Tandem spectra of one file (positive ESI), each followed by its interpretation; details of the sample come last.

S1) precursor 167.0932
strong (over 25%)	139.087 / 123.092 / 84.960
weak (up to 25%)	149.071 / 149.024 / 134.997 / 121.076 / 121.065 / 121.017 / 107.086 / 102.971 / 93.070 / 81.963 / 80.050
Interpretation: Ion formula probably C7H11N4O+. Elutes at 405 s.

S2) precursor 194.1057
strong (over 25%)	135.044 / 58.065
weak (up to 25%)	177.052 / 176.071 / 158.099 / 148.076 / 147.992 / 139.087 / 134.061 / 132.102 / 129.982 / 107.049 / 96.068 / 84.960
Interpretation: Small ions: 148.076 C9H10NO+, 58.065 C3H8N+. Elutes at 405 s.

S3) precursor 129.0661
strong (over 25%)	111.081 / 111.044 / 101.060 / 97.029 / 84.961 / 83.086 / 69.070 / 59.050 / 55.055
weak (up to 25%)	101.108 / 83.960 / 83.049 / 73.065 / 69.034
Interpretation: Ion formula C5H9N2O2+; adduct and structure open. Elutes at 407 s.

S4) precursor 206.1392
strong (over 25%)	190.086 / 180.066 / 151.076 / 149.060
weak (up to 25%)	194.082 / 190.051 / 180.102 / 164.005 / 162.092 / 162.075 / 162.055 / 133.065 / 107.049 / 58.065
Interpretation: Small ions: 58.065 C3H8N+. Elutes at 407 s.

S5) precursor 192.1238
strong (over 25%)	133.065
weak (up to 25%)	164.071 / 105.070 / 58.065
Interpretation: Ion formula probably C8H18NO4+. The call may need more than this one scan. Elutes at 408 s.

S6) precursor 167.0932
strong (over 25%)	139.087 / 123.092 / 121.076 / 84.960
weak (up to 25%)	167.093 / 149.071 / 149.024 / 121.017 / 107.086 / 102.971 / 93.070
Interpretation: Ion formula probably C7H11N4O+. Elutes at 408 s.

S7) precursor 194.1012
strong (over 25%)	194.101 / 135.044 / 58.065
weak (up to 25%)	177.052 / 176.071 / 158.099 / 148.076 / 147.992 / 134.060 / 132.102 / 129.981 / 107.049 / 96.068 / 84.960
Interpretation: Small ions: 132.102 C6H14NO2+, 58.065 C3H8N+. Elutes at 410 s.

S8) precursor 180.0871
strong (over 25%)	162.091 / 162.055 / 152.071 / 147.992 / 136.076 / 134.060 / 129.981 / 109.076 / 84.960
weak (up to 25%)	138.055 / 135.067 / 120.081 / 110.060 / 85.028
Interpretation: Small ions: 109.076 C6H9N2+. Elutes at 410 s.

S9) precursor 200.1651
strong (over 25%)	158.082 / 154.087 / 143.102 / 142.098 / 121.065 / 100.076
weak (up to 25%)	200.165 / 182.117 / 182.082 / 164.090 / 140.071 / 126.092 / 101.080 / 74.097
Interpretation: Ion formula probably C11H22NO2+. This scan alone may not settle the call. Elutes at 410 s.

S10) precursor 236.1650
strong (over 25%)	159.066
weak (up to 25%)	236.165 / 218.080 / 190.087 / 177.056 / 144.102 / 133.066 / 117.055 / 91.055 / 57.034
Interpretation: Ion formula probably C14H22NO2+. Much of the strong signal is not assigned to this ion. Elutes at 411 s.

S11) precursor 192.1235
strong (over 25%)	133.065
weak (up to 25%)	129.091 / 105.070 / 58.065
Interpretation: Ion formula probably C8H18NO4+. The call may need more than this one scan. Elutes at 412 s.

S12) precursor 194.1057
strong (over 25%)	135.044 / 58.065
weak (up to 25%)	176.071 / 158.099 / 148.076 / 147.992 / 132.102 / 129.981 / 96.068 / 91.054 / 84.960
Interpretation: Small ions: 58.065 C3H8N+. Elutes at 413 s.

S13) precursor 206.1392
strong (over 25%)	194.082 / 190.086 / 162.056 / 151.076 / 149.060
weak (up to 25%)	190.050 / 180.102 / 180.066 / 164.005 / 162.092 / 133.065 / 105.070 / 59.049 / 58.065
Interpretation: Ion formula probably C9H20NO4+. The call may need more than this one scan. Much of the strong signal is not assigned to this ion. Elutes at 414 s.

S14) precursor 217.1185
strong (over 25%)	173.081 [C8H13O4+ loss of CH4N2] / 155.071 [C8H11O3+ loss of CH6N2O] / 111.044 [C6H7O2+ loss of C3H10N2O2]
weak (up to 25%)	199.097 / 129.055 [C6H9O3+ loss of C3H8N2O] / 127.076 [C7H11O2+ loss of C2H6N2O2] / 125.096 [C8H13O+ loss of CH4N2O3] / 111.081 [C7H11O+ loss of C2H6N2O3] / 101.060 [C5H9O2+ loss of C4H8N2O2] / 97.101 [C7H13+ loss of C2H4N2O4] / 89.060 [C4H9O2+ loss of C5H8N2O2] / 83.085 [C6H11+ loss of C3H6N2O4] / 83.049 [C5H7O+ loss of C4H10N2O3] / 55.054 [C4H7+ loss of C5H10N2O4]
Interpretation: Ion formula probably C9H17N2O4+. This scan alone may not settle the call. Confidence 0.73. Elutes at 415 s.

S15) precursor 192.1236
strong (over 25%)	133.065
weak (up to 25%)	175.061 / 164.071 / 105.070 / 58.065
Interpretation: Ion formula probably C8H18NO4+. The call may need more than this one scan. Elutes at 417 s.

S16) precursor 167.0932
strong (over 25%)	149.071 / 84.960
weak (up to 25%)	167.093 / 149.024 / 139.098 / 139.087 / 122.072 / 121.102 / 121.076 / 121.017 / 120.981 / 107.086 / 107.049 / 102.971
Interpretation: Ion formula probably C7H11N4O+. Much of the strong signal is not assigned to this ion. Elutes at 417 s.

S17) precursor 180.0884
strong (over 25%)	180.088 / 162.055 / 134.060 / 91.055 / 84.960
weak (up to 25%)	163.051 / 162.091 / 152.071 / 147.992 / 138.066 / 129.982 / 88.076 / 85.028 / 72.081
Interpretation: Ion formula probably C7H10N5O+. The call may need more than this one scan. Elutes at 418 s.

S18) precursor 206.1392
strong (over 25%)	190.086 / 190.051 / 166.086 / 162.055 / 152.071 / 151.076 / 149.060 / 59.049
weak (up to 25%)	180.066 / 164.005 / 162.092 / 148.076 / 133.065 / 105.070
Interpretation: Ion formula probably C9H20NO4+. Much of the strong signal is not assigned to this ion. Elutes at 418 s.

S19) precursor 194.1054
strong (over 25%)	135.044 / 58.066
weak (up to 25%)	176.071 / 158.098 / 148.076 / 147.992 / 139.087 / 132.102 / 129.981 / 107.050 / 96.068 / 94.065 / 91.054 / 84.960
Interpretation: Small ions: 58.066 C3H8N+. Elutes at 418 s.

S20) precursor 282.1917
strong (over 25%)	282.191 [precursor] / 220.155 [C10H22NO4+ loss of C2H6O2]
weak (up to 25%)	176.129 [C8H18NO3+ loss of C4H10O3] / 158.118 / 134.097 / 132.102 [C6H14NO2+ loss of C6H14O4] / 114.091 [C6H12NO+ loss of C6H16O5] / 89.060 [C4H9O2+ loss of C8H19NO4] / 88.076 / 70.065 [C4H8N+]
Interpretation: Tentatively 2-[2-[bis[2-(2-hydroxyethoxy)ethyl]amino]ethoxy]ethanol, OCCOCCN(CCOCCO)CCOCCO (C12H27NO6, [M+H]+). Confidence 0.61. Elutes at 419 s.
Structure candidates for C12H27NO6 [M+H]+, most likely first: 2-[2-[bis[2-(2-hydroxyethoxy)ethyl]amino]ethoxy]ethanol, OCCOCCN(CCOCCO)CCOCCO (61%); 1-[1-[bis[1-(1-hydroxyethoxy)ethyl]amino]ethoxy]ethanol, CC(O)OC(C)N(C(C)OC(C)O)C(C)OC(C)O (6%); other (33%)

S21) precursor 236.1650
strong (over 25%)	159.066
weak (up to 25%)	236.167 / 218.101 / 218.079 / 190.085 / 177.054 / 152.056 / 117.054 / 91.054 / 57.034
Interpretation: Ion formula C14H22NO2+; adduct and structure open. This scan alone may not settle the call. Elutes at 419 s.

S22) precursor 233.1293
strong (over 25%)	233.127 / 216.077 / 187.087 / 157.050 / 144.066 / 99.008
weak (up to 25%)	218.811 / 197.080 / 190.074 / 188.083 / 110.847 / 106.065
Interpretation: Losses from the precursor: C2H6O to 187.087. Small ions: 106.065 C7H8N+. Elutes at 419 s.

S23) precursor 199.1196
strong (over 25%)	142.098 [C6H12N3O+ loss of C2H3NO] / 109.076 [C6H9N2+ loss of C2H6N2O2] / 100.076 [C5H10NO+ loss of C3H5N3O] / 85.076 [C4H9N2+ loss of C4H6N2O2] / 74.097 [C4H12N+ loss of C4H3N3O2]
weak (up to 25%)	185.118 / 181.098 / 167.107 / 139.087 [C7H11N2O+ loss of CH4N2O] / 111.117 / 111.045 [C6H7O2+ loss of C2H8N4] / 83.086 [C6H11+ loss of C2H4N4O2] / 71.061 [C3H7N2+ loss of C5H8N2O2] / 69.070 [C5H9+ loss of C3H6N4O2]
Interpretation: C8H15N4O2+; most likely C8H14N4O2 as [M+H]+. No structure assigned. Confidence 0.89. Elutes at 420 s.

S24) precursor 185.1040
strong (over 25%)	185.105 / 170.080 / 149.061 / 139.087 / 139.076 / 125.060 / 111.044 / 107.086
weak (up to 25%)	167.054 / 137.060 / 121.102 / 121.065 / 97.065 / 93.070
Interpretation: C7H13N4O2+; most likely C7H12N4O2 as [M+H]+. No structure assigned. Elutes at 420 s.

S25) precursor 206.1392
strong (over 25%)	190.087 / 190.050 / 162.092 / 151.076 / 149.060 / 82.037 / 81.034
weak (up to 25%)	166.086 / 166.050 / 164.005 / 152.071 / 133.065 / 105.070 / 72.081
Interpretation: Small ions: 72.081 C4H10N+. Elutes at 422 s.

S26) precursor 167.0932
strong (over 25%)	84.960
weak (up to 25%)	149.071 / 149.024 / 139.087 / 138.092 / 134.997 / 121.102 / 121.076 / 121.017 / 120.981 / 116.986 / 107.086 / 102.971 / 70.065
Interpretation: Ion formula C7H11N4O+; adduct and structure open. This scan alone may not settle the call. Much of the strong signal is not assigned to this ion. Elutes at 422 s.

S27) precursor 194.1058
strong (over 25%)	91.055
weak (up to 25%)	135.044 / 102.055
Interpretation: Not annotated. Elutes at 423 s.

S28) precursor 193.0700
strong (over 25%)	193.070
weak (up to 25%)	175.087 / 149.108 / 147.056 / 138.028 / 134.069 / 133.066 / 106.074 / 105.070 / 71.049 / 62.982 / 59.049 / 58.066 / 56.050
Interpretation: Small ions: 105.070 C8H9+, 71.049 C4H7O+, 59.049 C3H7O+, 58.066 C3H8N+, 56.050 C3H6N+. Elutes at 424 s.

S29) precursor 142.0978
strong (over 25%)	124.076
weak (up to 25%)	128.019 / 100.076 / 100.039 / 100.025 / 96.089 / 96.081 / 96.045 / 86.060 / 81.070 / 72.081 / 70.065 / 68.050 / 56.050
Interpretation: Ion formula probably C6H12N3O+. May be an in-source fragment. Elutes at 424 s.

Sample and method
MS platform: Q Exactive
Preparation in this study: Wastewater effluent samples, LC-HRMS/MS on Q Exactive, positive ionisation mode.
This injection: material: wastewater effluent; method: positive mode LC-MS/MS Q Exactive
Project: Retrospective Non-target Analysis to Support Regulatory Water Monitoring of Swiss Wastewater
Tags: wastewater, wastewater effluent
Repository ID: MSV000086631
